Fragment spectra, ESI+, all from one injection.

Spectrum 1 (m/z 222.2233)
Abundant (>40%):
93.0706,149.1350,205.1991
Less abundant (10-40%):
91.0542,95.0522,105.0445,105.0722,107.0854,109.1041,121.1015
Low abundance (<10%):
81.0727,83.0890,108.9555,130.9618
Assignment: The ion is C15H28N+. This scan alone may not settle the call. (p = 0.97). Observed at 122 s.
Peaks:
- 91.0542 C7H7+
- 93.0706 C7H9+
- 105.0722 C8H9+
- 107.0854 C8H11+
- 121.1015 C9H13+
- 149.1350 C11H17+ (C4H11N lost)

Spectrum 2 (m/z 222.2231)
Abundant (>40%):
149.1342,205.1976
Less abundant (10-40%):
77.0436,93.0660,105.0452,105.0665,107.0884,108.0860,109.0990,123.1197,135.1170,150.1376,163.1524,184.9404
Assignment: The ion is C15H28N+. This scan alone may not settle the call. Some main peaks are unassigned, so the spectrum may be mixed. Observed at 124 s.

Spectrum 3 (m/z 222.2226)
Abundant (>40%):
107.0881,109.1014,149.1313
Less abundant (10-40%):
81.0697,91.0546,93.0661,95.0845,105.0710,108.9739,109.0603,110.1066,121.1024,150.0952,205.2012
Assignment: The ion is C15H28N+. This scan alone may not settle the call. Observed at 138 s.

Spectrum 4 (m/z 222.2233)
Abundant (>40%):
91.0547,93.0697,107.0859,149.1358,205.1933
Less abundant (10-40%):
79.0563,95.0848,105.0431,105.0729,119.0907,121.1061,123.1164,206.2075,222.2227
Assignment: The ion is C15H28N+. This scan alone may not settle the call. (p = 0.97). Observed at 139 s.
Peaks:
- 79.0563 C6H7+
- 91.0547 C7H7+
- 93.0697 C7H9+
- 95.0848 C7H11+
- 107.0859 C8H11+
- 123.1164 C9H15+ (C6H13N lost)
- 222.2227 precursor

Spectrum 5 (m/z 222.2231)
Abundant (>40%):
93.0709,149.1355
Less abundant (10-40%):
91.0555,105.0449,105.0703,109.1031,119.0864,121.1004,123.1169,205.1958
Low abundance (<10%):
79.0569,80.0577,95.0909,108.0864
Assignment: The ion is C15H28N+. (p = 0.99). Observed at 139 s.
Peaks:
- 91.0555 C7H7+
- 93.0709 C7H9+
- 105.0703 C8H9+
- 109.1031 C8H13+
- 119.0864 C9H11+
- 121.1004 C9H13+
- 123.1169 C9H15+ (C6H13N lost)
- 205.1958 C15H25+ (NH3 lost)

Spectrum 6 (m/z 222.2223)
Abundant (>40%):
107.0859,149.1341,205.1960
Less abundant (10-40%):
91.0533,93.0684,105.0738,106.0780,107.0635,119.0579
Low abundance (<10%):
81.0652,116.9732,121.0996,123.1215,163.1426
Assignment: The ion is C15H28N+. This scan alone may not settle the call. (p = 0.98). Observed at 141 s.
Peaks:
- 91.0533 C7H7+
- 107.0859 C8H11+
- 149.1341 C11H17+ (C4H11N lost)
- 205.1960 C15H25+ (NH3 lost)

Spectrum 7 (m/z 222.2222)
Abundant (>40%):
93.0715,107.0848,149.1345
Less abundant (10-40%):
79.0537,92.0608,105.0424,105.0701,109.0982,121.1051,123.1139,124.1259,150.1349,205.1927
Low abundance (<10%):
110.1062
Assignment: The ion is C15H28N+. This scan alone may not settle the call. (p = 0.97). Observed at 142 s.
Peaks:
- 79.0537 C6H7+
- 93.0715 C7H9+
- 105.0701 C8H9+
- 107.0848 C8H11+
- 149.1345 C11H17+ (C4H11N lost)

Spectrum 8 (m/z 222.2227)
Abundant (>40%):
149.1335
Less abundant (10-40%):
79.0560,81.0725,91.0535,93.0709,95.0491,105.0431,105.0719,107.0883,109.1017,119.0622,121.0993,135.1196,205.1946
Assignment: The ion is C15H28N+. This scan alone may not settle the call. (p = 0.97). Observed at 147 s.
Peaks:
- 79.0560 C6H7+
- 91.0535 C7H7+
- 93.0709 C7H9+
- 105.0719 C8H9+
- 109.1017 C8H13+
- 149.1335 C11H17+ (C4H11N lost)
- 205.1946 C15H25+ (NH3 lost)

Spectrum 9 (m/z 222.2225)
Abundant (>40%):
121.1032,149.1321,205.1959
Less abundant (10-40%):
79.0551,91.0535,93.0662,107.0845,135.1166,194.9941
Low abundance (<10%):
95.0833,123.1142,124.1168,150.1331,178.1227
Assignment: The ion is C15H28N+. This scan alone may not settle the call. (p = 0.95). Observed at 149 s.
Peaks:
- 79.0551 C6H7+
- 91.0535 C7H7+
- 121.1032 C9H13+
- 135.1166 C10H15+ (C5H13N lost)
- 149.1321 C11H17+ (C4H11N lost)
- 205.1959 C15H25+ (NH3 lost)

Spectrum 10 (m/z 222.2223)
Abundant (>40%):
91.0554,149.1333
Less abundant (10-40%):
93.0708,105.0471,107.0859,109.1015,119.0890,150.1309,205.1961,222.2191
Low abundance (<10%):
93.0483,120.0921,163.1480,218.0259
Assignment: The ion is C15H28N+. This scan alone may not settle the call. (p = 0.97). Observed at 150 s.
Peaks:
- 91.0554 C7H7+
- 93.0708 C7H9+
- 107.0859 C8H11+
- 109.1015 C8H13+
- 149.1333 C11H17+ (C4H11N lost)
- 163.1480 C12H19+ (C3H9N lost)
- 205.1961 C15H25+ (NH3 lost)

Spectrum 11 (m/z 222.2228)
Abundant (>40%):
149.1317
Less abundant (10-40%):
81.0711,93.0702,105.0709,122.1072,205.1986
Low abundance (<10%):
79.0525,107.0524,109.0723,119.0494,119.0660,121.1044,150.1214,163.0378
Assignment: The ion is C15H28N+. This scan alone may not settle the call. (p = 0.97). Observed at 163 s.
Peaks:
- 81.0711 C6H9+
- 93.0702 C7H9+
- 105.0709 C8H9+
- 149.1317 C11H17+ (C4H11N lost)
- 205.1986 C15H25+ (NH3 lost)

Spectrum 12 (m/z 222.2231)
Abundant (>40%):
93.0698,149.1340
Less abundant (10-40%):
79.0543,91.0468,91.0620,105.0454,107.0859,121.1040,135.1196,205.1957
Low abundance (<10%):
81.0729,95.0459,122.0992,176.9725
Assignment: The ion is C15H28N+. This scan alone may not settle the call. (p = 0.97). Observed at 164 s.
Peaks:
- 79.0543 C6H7+
- 93.0698 C7H9+
- 107.0859 C8H11+
- 149.1340 C11H17+ (C4H11N lost)
- 205.1957 C15H25+ (NH3 lost)

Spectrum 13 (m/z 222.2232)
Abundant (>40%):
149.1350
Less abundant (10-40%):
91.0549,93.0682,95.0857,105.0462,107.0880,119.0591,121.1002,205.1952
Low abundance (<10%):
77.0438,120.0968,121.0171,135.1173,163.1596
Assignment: The ion is C15H28N+. This scan alone may not settle the call. (p = 0.97). Observed at 167 s.
Peaks:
- 91.0549 C7H7+
- 95.0857 C7H11+
- 135.1173 C10H15+ (C5H13N lost)
- 149.1350 C11H17+ (C4H11N lost)
- 205.1952 C15H25+ (NH3 lost)

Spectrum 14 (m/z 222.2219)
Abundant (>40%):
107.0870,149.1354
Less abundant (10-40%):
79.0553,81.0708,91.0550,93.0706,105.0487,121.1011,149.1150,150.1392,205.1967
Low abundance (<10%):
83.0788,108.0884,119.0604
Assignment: The ion is C15H28N+. This scan alone may not settle the call. (p = 0.97). Observed at 170 s.
Peaks:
- 79.0553 C6H7+
- 81.0708 C6H9+
- 91.0550 C7H7+
- 93.0706 C7H9+
- 107.0870 C8H11+
- 121.1011 C9H13+
- 205.1967 C15H25+ (NH3 lost)

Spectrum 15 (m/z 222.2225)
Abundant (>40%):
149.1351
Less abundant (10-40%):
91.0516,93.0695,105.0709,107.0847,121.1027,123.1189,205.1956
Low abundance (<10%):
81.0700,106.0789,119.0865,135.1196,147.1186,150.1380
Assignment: The ion is C15H28N+. (p = 0.99). Observed at 170 s.
Peaks:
- 81.0700 C6H9+
- 93.0695 C7H9+
- 105.0709 C8H9+
- 107.0847 C8H11+
- 119.0865 C9H11+
- 121.1027 C9H13+
- 123.1189 C9H15+ (C6H13N lost)
- 205.1956 C15H25+ (NH3 lost)

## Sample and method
MS platform: Maxis II HD
Material: eicosanoid lipid standards
Run type: standard
Project: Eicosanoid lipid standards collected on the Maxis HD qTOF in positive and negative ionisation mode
